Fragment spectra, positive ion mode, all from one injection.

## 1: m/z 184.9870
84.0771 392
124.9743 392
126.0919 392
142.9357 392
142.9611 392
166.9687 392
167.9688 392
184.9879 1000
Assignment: Reads as inorganic or metal-containing ion. (p = 0.65). Elutes at 1018 s.

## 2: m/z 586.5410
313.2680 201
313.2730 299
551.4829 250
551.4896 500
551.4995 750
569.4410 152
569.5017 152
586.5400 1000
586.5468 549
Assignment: Ion formula probably C35H72NO5+. This scan alone may not settle the call. Elutes at 825 s.

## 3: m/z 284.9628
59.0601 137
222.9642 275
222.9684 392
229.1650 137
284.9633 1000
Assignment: [M+H]+ of C6H12Cl3O4P; best candidate, uncertain: Tris(2-chloroethyl) phosphate, O=P(OCCCl)(OCCCl)OCCCl. Elutes at 1192 s.

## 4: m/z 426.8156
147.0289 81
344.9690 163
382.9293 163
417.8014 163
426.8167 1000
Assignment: Reads as inorganic or metal-containing ion. (p = 0.65). Elutes at 837 s.

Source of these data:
Source: Homo sapiens
Study design: Plasma lipidomics of women with cervical intraepithelial neoplasia grades 1 and 2/3, cervical cancer, and healthy controls. The study asks how plasma lipids change along progression from normal to precancer to cancer.
Preparation in this study: Plasma lipid extraction; UPLC (ACQUITY H-Class) coupled to TripleTOF 5600 mass spectrometer.
Material: plasma
Project: Comparable plasma lipid changes in patients with high-grade cervical intraepithelial neoplasia and patients with cervical cancer
Repository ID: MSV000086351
